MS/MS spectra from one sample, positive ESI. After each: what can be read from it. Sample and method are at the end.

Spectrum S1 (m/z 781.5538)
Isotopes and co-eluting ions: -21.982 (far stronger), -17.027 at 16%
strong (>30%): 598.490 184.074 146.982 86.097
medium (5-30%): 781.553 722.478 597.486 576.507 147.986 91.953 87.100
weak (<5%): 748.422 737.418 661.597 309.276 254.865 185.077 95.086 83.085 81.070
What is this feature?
Lipid PC 34:2 (C42H80NO8P, [M+Na]+); chains and positions are not fixed. What was isolated is the M+1 isotope of that ion. Eluted at 587 s. Collision energy 27.5.

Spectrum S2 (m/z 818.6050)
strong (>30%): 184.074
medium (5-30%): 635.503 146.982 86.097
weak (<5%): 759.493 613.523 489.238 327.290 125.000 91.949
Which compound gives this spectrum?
Ion C48H85NO7P+, likely [M+H]+ of C48H84NO7P; structure open. Likely class: Glycerophospholipids. The spectrum may be mixed. Eluted at 590 s. Collision energy 27.5.
Peaks: 184.074 C5H15NO4P+; 86.097 C5H12N+

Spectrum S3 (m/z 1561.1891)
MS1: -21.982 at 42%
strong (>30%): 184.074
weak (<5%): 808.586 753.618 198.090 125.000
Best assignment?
Best ion formula, uncertain: C86H168N3O16P2+. Eluted at 576 s. Collision energy 27.5.
Peaks: 184.074 C5H15NO4P+

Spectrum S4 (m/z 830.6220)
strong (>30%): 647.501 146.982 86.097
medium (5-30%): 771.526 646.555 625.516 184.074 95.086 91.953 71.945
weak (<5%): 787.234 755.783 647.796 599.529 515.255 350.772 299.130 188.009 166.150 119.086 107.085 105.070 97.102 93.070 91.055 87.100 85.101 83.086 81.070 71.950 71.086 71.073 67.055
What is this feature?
Lipid SM 42:5;O2 (C47H87N2O6P, [M+Na]+); chains and positions are not fixed. What was isolated is the M+1 isotope of that ion. The spectrum may be mixed. Eluted at 597 s. Collision energy 27.5.

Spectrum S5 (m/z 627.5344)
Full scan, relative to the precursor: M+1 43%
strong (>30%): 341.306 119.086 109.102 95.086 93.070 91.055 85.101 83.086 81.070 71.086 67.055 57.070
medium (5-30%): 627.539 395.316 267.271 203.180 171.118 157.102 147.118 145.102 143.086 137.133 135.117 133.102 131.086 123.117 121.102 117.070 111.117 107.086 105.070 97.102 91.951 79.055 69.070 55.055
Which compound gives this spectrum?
Best ion formula, uncertain: C41H71O4+. Eluted at 590 s. Collision energy 27.5.
Peaks: 627.539 C41H71O4+ precursor; 395.316 C24H43O4+; 341.306 C21H41O3+; 267.271 C18H35O+; 203.180 C15H23+; 171.118 C13H15+; 157.102 C12H13+; 147.118 C11H15+; 145.102 C11H13+; 143.086 C11H11+; 137.133 C10H17+; 135.117 C10H15+; 133.102 C10H13+; 131.086 C10H11+; 123.117 C9H15+; 121.102 C9H13+; 119.086 C9H11+; 117.070 C9H9+; 111.117 C8H15+; 109.102 C8H13+; 107.086 C8H11+; 105.070 C8H9+; 97.102 C7H13+; 95.086 C7H11+; 93.070 C7H9+; 91.055 C7H7+; 85.101 C6H13+; 83.086 C6H11+; 81.070 C6H9+; 79.055 C6H7+; 71.086 C5H11+; 69.070 C5H9+; 67.055 C5H7+; 57.070 C4H9+; 55.055 C4H7+

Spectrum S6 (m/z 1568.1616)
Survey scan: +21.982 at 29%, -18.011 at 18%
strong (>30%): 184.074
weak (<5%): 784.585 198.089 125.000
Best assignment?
Tentatively the lipid PC 36:3 (C44H82NO8P, [2M+H]+). Another ion of the same compound would help confirm this. Eluted at 590 s. Collision energy 27.5.
Peaks: 184.074 C5H15NO4P+

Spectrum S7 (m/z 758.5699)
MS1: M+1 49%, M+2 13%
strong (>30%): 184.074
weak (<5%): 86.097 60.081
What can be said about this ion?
Ion C42H81NO8P+, likely [M+H]+ of C42H80NO8P; structure open. Likely class: Glycerophospholipids. Eluted at 597 s. Collision energy 27.5.
Peaks: 184.074 C5H15NO4P+

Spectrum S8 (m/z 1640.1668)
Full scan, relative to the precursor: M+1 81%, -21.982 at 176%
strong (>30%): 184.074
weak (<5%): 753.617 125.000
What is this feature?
Best ion formula, uncertain: C94H165N2O16P2+. Eluted at 576 s. Collision energy 27.5.
Peaks: 184.074 C5H15NO4P+

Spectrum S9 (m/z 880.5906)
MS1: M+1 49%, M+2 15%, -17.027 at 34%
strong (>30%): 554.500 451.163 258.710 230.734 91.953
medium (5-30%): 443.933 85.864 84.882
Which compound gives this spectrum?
Best ion formula, uncertain: C45H87NO13P+. Another ion of the same compound would help confirm this. Much of the strong signal is not assigned to this ion. Eluted at 594 s. Collision energy 27.5.

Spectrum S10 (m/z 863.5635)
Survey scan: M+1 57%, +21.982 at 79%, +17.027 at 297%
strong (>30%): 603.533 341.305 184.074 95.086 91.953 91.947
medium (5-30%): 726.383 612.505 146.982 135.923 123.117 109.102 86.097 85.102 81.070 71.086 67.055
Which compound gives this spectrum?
Fragments with one fitting formula: 109.102 C8H13+, 95.086 C7H11+, 86.097 C5H12N+, 85.102 C6H13+, 81.070 C6H9+, 71.086 C5H11+, 67.055 C5H7+. Eluted at 594 s. Collision energy 27.5.

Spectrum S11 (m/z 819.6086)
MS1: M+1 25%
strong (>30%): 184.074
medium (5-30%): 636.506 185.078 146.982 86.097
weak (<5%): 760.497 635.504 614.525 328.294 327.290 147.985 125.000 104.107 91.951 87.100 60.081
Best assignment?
Likely the lipid PC O-40:7 (C48H84NO7P, [M+H]+). What was isolated is the M+1 isotope of that ion. Eluted at 590 s. Collision energy 27.5.

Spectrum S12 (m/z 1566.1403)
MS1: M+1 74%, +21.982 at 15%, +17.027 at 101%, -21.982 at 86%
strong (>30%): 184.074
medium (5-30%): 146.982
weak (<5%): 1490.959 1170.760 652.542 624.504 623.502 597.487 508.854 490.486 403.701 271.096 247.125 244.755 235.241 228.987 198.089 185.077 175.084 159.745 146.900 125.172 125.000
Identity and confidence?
Best ion formula, uncertain: C86H164N2NaO16P2+. Eluted at 591 s. Collision energy 27.5.

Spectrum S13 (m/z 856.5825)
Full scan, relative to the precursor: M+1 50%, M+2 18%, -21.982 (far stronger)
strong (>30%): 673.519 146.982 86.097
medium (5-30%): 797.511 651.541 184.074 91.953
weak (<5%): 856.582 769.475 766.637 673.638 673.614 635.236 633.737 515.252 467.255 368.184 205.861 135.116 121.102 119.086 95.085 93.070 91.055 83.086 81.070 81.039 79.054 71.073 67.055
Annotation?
Ion C48H84NNaO8P+, likely [M+Na]+ of C48H84NO8P; structure open. Likely class: Glycerophospholipids. Eluted at 594 s. Collision energy 27.5.
Peaks: 856.582 C48H84NNaO8P+ precursor; 797.511 C45H75NaO8P+; 651.541 C43H71O4+; 515.252 C27H41NaO6P+; 146.982 C2H5NaO4P+; 86.097 C5H12N+; 81.070 C6H9+

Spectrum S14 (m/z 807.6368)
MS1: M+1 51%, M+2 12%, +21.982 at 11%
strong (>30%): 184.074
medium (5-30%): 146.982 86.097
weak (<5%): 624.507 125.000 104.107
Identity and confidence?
Tentatively the lipid SM 42:5;O2 (C47H87N2O6P, [M+H]+). Eluted at 594 s. Collision energy 27.5.
Peaks: 184.074 C5H15NO4P+; 86.097 C5H12N+

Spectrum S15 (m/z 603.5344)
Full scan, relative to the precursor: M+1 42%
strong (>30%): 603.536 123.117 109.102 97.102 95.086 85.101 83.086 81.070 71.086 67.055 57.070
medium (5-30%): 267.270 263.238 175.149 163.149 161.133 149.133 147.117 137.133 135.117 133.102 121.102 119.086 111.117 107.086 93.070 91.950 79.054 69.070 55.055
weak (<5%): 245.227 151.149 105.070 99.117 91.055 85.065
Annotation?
Ion C39H71O4+, likely [M+H-H2O]+ of C39H72O5; structure open. Likely class: Glycerolipids. Eluted at 594 s. Collision energy 27.5.
Peaks: 603.536 C39H71O4+ precursor; 267.270 C18H35O+; 263.238 C18H31O+; 245.227 C18H29+; 175.149 C13H19+; 163.149 C12H19+; 161.133 C12H17+; 151.149 C11H19+; 149.133 C11H17+; 147.117 C11H15+; 137.133 C10H17+; 135.117 C10H15+; 133.102 C10H13+; 123.117 C9H15+; 121.102 C9H13+; 119.086 C9H11+; 111.117 C8H15+; 109.102 C8H13+; 107.086 C8H11+; 105.070 C8H9+; 99.117 C7H15+; 97.102 C7H13+; 95.086 C7H11+; 93.070 C7H9+; 91.055 C7H7+; 85.101 C6H13+; 85.065 C5H9O+; 83.086 C6H11+; 81.070 C6H9+; 79.054 C6H7+; 71.086 C5H11+; 69.070 C5H9+; 67.055 C5H7+; 57.070 C4H9+; 55.055 C4H7+

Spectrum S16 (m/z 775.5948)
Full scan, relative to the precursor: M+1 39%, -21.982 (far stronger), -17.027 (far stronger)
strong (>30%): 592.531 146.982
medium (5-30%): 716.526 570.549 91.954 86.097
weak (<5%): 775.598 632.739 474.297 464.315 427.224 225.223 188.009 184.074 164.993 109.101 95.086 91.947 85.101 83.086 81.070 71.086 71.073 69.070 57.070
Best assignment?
Best ion formula, uncertain: C42H84N2O8P+. Another ion of the same compound would help confirm this. Much of the strong signal is not assigned to this ion. Eluted at 576 s. Collision energy 27.5.

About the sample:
Acquired on: Thermo Q Exactive Orbitrap
Sample: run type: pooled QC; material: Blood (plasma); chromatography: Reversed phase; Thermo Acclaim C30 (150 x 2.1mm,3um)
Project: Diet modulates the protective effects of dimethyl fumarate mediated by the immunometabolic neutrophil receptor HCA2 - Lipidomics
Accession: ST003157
